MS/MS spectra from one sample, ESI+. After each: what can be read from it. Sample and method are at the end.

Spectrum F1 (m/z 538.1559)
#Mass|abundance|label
281.0453|60|C16H9O5+
282.2716|36|
283.1016|98|C10H19O9+
474.8098|61|
493.8968|50|
496.9043|54|
505.1261|318|
519.9589|135|
521.1265|999|C24H25O13+ (NH3 lost)
521.8069|34|
Tentative composition C24H28NO13+. (p = 0.59). Elutes at 56 s.

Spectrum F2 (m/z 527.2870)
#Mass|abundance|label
258.9240|85|
289.1199|999|C15H17N2O4+
321.1550|986|C15H21N4O4+
357.2839|80|
395.3095|320|
413.2610|76|
439.2452|119|C25H33N3O4+•
467.2648|80|C26H35N4O4+ (C2H4O2 lost)
468.6918|46|
469.3714|55|
470.2239|54|
471.1512|44|
482.9390|104|
495.2896|250|
509.3316|362|
510.2918|280|
518.7213|152|
519.5090|53|
Tentative composition C28H39N4O6+. (p = 0.73). Elutes at 2252 s.
Ranked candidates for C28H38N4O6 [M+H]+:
  Iganidipine, C=CCN1CCN(CC(C)(C)COC(=O)C2=C(C)NC(C)=C(C(=O)OC)C2c2cccc([N+](=O)[O-])c2)CC1 0.11
  not listed 0.89

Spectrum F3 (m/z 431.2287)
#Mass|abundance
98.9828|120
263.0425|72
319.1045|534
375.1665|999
Mass differences fit C4H8 to 375.1665. Ranked ion formulas (unconfirmed): C22H31N4O5+ (76% of fragment height). Elutes at 857 s.

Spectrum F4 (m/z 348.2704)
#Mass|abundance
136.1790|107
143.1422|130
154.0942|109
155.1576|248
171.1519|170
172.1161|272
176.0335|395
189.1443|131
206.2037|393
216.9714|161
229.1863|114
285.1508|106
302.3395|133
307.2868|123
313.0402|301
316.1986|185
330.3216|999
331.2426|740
Mass differences fit NH3 to 331.2426. Elutes at 1188 s.

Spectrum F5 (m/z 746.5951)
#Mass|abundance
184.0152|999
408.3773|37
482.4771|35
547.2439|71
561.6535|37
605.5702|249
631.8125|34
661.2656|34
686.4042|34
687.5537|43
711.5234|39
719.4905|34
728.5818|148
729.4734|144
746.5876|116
Mass differences fit H2O to 728.5818. Ranked ion formulas (unconfirmed): C42H84NO7S+ (47% of fragment height). Elutes at 2223 s.

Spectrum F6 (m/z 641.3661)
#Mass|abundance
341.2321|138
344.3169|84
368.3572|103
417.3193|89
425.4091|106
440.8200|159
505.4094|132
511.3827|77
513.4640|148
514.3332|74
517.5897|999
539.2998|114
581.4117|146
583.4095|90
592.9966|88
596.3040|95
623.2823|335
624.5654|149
Tentative composition C35H54NaO9+. Some main peaks are unassigned, so the spectrum may be mixed. Elutes at 2791 s.

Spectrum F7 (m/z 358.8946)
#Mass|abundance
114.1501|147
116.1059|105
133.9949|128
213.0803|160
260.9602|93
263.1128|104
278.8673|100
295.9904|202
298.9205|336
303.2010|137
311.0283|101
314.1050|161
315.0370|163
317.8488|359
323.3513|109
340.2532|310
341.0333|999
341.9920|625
Likely inorganic or metal-containing ion. This scan alone may not settle the call. (p = 0.78). Elutes at 145 s.

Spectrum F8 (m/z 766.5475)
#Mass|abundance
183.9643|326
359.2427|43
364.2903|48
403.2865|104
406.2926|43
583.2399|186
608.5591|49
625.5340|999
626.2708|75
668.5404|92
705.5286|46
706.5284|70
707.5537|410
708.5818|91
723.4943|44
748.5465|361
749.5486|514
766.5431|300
Tentative composition C43H76NO10+. Elutes at 2821 s.

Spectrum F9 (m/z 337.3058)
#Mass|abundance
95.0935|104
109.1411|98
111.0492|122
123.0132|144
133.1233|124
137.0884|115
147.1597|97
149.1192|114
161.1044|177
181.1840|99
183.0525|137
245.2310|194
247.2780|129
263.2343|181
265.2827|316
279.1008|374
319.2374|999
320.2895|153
Small ions: 147.1597 C6H19N4+. Elutes at 2399 s.

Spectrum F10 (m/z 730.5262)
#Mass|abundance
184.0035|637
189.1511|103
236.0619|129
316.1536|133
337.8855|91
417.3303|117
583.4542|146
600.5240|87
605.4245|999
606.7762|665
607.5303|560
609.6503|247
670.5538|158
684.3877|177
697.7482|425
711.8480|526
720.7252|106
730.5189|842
Tentative composition C44H68N5O4+. Elutes at 3328 s.

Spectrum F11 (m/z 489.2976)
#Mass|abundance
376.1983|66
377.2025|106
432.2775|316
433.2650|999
Tentative composition C29H44O4P+. The selected precursor is its M+2 isotope peak. (p = 0.57). Elutes at 892 s.

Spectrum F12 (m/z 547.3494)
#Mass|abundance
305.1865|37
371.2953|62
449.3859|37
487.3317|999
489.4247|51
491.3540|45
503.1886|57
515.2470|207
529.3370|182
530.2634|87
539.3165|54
Mass differences fit H2O to 529.3370. Ranked ion formulas (unconfirmed): C29H47N4O6+ (39% of fragment height). Elutes at 757 s.

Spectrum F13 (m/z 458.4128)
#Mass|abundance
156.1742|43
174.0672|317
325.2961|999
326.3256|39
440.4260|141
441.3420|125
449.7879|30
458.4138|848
Ranked ion formulas (unconfirmed): C27H57NO2P+ (53% of fragment height). Elutes at 2604 s.

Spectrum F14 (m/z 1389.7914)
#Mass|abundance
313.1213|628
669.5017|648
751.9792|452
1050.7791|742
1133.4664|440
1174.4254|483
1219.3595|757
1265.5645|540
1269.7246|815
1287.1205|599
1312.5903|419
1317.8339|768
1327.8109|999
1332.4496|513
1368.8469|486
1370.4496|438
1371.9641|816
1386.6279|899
Unknown. Elutes at 2726 s.

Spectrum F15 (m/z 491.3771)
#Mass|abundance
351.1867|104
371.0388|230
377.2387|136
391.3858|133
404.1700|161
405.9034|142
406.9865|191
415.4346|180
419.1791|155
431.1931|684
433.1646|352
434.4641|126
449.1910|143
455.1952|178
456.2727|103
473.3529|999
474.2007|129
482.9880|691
No confident match or formula. Elutes at 2549 s.

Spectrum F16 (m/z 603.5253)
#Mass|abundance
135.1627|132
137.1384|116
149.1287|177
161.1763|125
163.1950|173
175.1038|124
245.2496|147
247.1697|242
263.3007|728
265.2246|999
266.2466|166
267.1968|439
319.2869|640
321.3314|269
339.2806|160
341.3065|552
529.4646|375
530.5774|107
Small ions: 161.1763 C7H21N4+. Elutes at 3157 s.

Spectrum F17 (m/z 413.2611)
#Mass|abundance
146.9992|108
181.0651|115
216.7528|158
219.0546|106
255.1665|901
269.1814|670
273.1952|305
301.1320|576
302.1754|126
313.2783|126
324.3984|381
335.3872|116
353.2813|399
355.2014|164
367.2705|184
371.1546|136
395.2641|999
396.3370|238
Unassigned. Elutes at 1896 s.

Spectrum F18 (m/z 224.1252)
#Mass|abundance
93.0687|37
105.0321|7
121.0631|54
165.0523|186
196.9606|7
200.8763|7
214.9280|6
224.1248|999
Mass differences fit C3H9N to 165.0523. Ranked ion formulas (unconfirmed): C8H22N3S2+ (56% of fragment height). Elutes at 148 s.

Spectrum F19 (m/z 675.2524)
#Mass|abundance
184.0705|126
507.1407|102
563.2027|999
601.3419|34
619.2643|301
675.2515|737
No confident match or formula. Elutes at 1423 s.

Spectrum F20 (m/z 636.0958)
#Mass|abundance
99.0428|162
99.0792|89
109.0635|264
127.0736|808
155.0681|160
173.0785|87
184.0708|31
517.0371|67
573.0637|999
No annotation. Elutes at 1128 s.

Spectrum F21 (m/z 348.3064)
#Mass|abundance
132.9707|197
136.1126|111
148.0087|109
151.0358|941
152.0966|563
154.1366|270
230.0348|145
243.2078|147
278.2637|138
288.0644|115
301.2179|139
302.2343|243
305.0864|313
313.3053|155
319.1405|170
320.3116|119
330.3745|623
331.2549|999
Mass differences fit CO to 320.3116. Small ions: 136.1126 C9H14N+. Elutes at 1518 s.

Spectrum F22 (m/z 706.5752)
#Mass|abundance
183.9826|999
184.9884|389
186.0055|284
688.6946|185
Ion formula C39H81NO7P+; adduct and structure open. This scan alone may not settle the call. Some main peaks are unassigned, so the spectrum may be mixed. Elutes at 3055 s.

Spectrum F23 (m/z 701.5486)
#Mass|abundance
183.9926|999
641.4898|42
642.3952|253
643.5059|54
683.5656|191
Ranked ion formulas (unconfirmed): C40H78O7P+ (63% of fragment height). Elutes at 2797 s.

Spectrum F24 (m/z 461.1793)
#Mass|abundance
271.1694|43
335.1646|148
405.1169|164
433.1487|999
Mass differences fit C2H4 to 433.1487, C4H8 to 405.1169. Elutes at 1114 s.

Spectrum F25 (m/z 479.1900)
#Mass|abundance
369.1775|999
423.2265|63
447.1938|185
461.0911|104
Ranked ion formulas (unconfirmed): C24H31O10+ (36% of fragment height). Elutes at 756 s.

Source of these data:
Source: Homo sapiens
Instrument: LTQ Orbitrap Velos
Study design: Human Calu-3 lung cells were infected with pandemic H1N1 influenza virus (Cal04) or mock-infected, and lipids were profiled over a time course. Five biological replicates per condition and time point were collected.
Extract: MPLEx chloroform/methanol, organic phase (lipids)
Time: 36 h
Treatment: pandemic H1N1 influenza virus (Cal04)
Strain: Calu-3
Method: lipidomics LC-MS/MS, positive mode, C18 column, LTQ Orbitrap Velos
Material: cultured lung cells, lipid extract
Study: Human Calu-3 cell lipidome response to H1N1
Keywords: omics, lipidomics, H7N9
